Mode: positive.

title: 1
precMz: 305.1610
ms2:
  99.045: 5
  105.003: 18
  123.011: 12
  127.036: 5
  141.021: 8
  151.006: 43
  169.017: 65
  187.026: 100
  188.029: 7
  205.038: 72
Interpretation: Ion formula C15H21N4O3+; adduct and structure open. A better scan would help confirm this. Some main peaks are unassigned, so the spectrum may be mixed. Elutes at 212 s.

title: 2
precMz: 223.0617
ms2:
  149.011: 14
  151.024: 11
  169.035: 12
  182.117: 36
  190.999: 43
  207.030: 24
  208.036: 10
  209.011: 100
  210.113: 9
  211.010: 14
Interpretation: Likely iron adduct ion: FeC7H19O4+. A better scan would help confirm this. Elutes at 326 s.

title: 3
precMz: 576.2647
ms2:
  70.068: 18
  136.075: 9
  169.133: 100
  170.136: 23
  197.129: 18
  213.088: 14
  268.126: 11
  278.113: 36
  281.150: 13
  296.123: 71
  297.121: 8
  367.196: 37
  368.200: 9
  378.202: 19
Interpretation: Ion C27H38N5O9+, likely [M+H]+ of C27H37N5O9; structure open. Elutes at 205 s.
Annotated peaks: m/z 136.075 C8H10NO+; m/z 169.133 C9H17N2O+; m/z 278.113 C13H16N3O4+; m/z 281.150 C14H21N2O4+; m/z 296.123 C13H18N3O5+; m/z 378.202 C19H28N3O5+ loss of C8H10N2O4
Ranked candidates for C27H37N5O9 [M+H]+: CC(C)C(NC(=O)C1CCCN1C(=O)C(CO)NC(=O)C1CCC(=O)N1)C(=O)NC(Cc1ccc(O)cc1)C(=O)O (in silico): 11%; not listed: 89%

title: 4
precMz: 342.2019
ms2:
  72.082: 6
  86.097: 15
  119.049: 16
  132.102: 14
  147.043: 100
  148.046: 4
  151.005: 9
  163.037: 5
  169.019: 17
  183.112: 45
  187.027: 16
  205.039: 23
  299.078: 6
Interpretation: Ion C16H28N3O5+, likely [M+H]+ of C16H27N3O5; structure open. A better scan would help confirm this. Elutes at 221 s.
Annotated peaks: m/z 86.097 C5H12N+; m/z 119.049 C8H7O+; m/z 132.102 C6H14NO2+; m/z 147.043 C9H7O2+ loss of C7H21N3O3; m/z 183.112 C9H15N2O2+ loss of C7H13NO3
Ranked candidates for C16H27N3O5 [M+H]+: CC(C)CC(NC(=O)C(NC(=O)C1CCC(=O)N1)C(C)C)C(=O)O (in silico): 8%; CCC(C)C(NC(=O)C(NC(=O)C1CCC(=O)N1)C(C)C)C(=O)O (in silico): 4%; not listed: 88%

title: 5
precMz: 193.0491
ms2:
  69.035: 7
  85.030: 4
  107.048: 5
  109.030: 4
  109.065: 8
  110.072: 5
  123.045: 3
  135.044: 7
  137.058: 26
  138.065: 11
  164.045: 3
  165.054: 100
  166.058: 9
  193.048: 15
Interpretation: Ion C10H9O4+, likely [M+H]+ of C10H8O4; structure open. A better scan would help confirm this. Elutes at 172 s.
Annotated peaks: m/z 107.048 C7H7O+ loss of C3H2O3; m/z 109.065 C7H9O+ loss of C3O3; m/z 135.044 C8H7O2+ loss of C2H2O2; m/z 137.058 C8H9O2+ loss of C2O2; m/z 165.054 C9H9O3+ loss of CO; m/z 193.048 C10H9O4+ (precursor)

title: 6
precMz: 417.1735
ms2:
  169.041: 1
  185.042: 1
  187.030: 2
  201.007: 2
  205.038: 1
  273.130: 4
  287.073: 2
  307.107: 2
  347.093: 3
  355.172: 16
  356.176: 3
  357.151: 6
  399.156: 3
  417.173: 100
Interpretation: Tentatively CCCC(C)OC1OC(COC(=O)CC(C)(O)CC(=O)O)C(O)C(O)C1O or a related isomer (C17H30O10, [M+Na]+). Class: Saccharolipids. Elutes at 232 s.
Annotated peaks: m/z 185.042 C6H10NaO5+; m/z 273.130 C11H22NaO6+ loss of C6H8O4; m/z 287.073 C10H16NaO8+ loss of C7H14O2; m/z 347.093 C12H20NaO10+ loss of C5H10; m/z 355.172 C16H28NaO7+ loss of CH2O3; m/z 357.151 C15H26NaO8+ loss of C2H4O2; m/z 417.173 C17H30NaO10+ (precursor)
Ranked candidates for C17H30O10 [M+Na]+: CCCC(C)OC1OC(COC(=O)CC(C)(O)CC(=O)O)C(O)C(O)C1O: 60%; not listed: 40%

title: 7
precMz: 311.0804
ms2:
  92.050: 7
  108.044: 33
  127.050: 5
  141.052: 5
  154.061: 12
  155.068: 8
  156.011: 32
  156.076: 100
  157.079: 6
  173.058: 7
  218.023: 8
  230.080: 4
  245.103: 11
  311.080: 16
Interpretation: Likely Sulfadimethoxine, COc1cc(NS(=O)(=O)c2ccc(N)cc2)nc(OC)n1 (C12H14N4O4S, [M+H]+). Class: Benzene and substituted derivatives. Elutes at 260 s.
Annotated peaks: m/z 92.050 C6H6N+ (piece *c1ccc(N)cc1); m/z 108.044 C6H6NO+; m/z 127.050 C5H7N2O2+ loss of C7H8N2O2S; m/z 154.061 C6H8N3O2+ (piece *Nc1cc(OC)nc(OC)n1); m/z 156.011 C6H6NO2S+ (piece *S(=O)(=O)c1ccc(N)cc1); m/z 156.076 C6H10N3O2+ (piece *Nc1cc(OC)nc(OC)n1); m/z 218.023 C6H8N3O4S+ (piece *S(=O)(=O)Nc1cc(OC)nc(OC)n1); m/z 245.103 C12H13N4O2+ loss of H2O2S; m/z 311.080 C12H15N4O4S+ (precursor)
Ranked candidates for C12H14N4O4S [M+H]+: Sulfadimethoxine, COc1cc(NS(=O)(=O)c2ccc(N)cc2)nc(OC)n1: 79%; sulphamoprine, COc1cc(OC)nc(NS(=O)(=O)c2ccc(N)cc2)n1: 9%; Sulfadoxine, COc1ncnc(NS(=O)(=O)c2ccc(N)cc2)c1OC: 5%; not listed: 7%

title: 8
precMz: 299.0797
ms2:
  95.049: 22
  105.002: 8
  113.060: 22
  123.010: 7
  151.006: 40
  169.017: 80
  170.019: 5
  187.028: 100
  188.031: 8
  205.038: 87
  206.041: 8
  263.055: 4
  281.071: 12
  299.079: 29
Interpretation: Likely calcium adduct ion: CaC12H19O6+. Elutes at 213 s.

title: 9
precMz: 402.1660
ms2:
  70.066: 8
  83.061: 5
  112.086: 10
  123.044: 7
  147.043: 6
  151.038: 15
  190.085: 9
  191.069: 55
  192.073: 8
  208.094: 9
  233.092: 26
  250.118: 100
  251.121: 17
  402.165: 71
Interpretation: Ion C20H24N3O6+, likely [M+H]+ of C20H23N3O6; structure open. Elutes at 208 s.
Annotated peaks: m/z 112.086 C5H10N3+; m/z 123.044 C7H7O2+; m/z 147.043 C9H7O2+; m/z 151.038 C8H7O3+; m/z 191.069 C11H11O3+; m/z 233.092 C12H13N2O3+ loss of C8H11NO3; m/z 250.118 C12H16N3O3+ loss of C8H8O3; m/z 402.165 C20H24N3O6+ (precursor)

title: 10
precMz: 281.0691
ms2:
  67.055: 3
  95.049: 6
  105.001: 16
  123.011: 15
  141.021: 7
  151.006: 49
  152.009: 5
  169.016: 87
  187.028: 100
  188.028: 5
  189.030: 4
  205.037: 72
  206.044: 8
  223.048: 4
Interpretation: Likely calcium adduct ion: CaC12H17O5+. Elutes at 214 s.

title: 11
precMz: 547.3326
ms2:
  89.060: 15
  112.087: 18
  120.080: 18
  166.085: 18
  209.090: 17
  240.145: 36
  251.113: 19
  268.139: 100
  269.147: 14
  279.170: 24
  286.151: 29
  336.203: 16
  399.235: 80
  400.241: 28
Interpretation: By mass alone: 120.080 C8H10N+. Possible markers: 120.080 (phenylalanine immonium). Elutes at 228 s.

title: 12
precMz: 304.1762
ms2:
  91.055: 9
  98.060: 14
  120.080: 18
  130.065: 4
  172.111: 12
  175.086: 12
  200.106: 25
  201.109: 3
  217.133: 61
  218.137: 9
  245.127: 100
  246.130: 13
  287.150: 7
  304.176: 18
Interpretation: [M+H]+ of C15H21N5O2; probably N=C(N)NCCCC1NC(=O)C(Cc2ccccc2)NC1=O or a near isomer. Class: Carboxylic acids and derivatives. Elutes at 53 s.
Annotated peaks: m/z 91.055 C7H7+; m/z 98.060 C5H8NO+; m/z 120.080 C8H10N+ loss of C7H12N4O2; m/z 130.065 C9H8N+ loss of C6H14N4O2; m/z 172.111 C12H14N+ loss of C3H8N4O2; m/z 175.086 C10H11N2O+ loss of C5H11N3O; m/z 200.106 C13H14NO+ loss of C2H8N4O; m/z 217.133 C13H17N2O+ loss of C2H5N3O; m/z 245.127 C14H17N2O2+ loss of CH5N3; m/z 287.150 C15H19N4O2+ loss of NH3; m/z 304.176 C15H22N5O2+ (precursor)
Ranked candidates for C15H21N5O2 [M+H]+: N=C(N)NCCCC1NC(=O)C(Cc2ccccc2)NC1=O: 79%; not listed: 21%

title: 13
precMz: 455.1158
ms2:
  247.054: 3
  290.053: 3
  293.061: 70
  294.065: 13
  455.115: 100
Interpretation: Ion C18H24NaO12+, likely [M+Na]+ of C18H24O12; structure open. Elutes at 53 s.
Annotated peaks: m/z 293.061 C12H14NaO7+ loss of C6H10O5; m/z 455.115 C18H24NaO12+ (precursor)
Ranked candidates for C18H24O12 [M+Na]+: Griselinoside, COC(=O)C1=COC(OC2OC(CO)C(O)C(O)C2O)C2C(C(=O)OC)CC(=O)C12: 31%; Asperulosidic acid, CC(=O)OCC1=CC(O)C2C(C(=O)O)=COC(OC3OC(CO)C(O)C(O)C3O)C12: 6%; not listed: 63%

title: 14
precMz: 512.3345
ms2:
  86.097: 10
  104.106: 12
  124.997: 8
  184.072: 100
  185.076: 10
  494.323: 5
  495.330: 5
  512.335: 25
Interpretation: Tentatively the lipid LPC 16:0;O (C24H50NO8P, [M+H]+). Elutes at 352 s.
Annotated peaks: m/z 86.097 C5H12N+; m/z 104.106 C5H14NO+; m/z 184.072 C5H15NO4P+; m/z 494.323 C24H49NO7P+ loss of H2O; m/z 512.335 C24H51NO8P+ (precursor)

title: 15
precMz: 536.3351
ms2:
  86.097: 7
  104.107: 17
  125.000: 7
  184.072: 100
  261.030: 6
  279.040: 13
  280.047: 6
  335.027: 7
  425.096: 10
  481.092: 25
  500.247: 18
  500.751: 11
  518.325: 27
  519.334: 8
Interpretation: Likely the lipid PC 18:1 (C26H50NO8P, [M+H]+). Elutes at 346 s.
Annotated peaks: m/z 86.097 C5H12N+; m/z 104.107 C5H14NO+; m/z 125.000 C2H6O4P+; m/z 184.072 C5H15NO4P+; m/z 518.325 C26H49NO7P+ loss of H2O

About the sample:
Source given for the study: food metagenome
MS platform: maXis
This injection: method: C18 reverse phase, positive ESI, maXis Impact HD; material: food; extract: ethanol-water
Data set: GFOP - Food - Plate1-26;28
MassIVE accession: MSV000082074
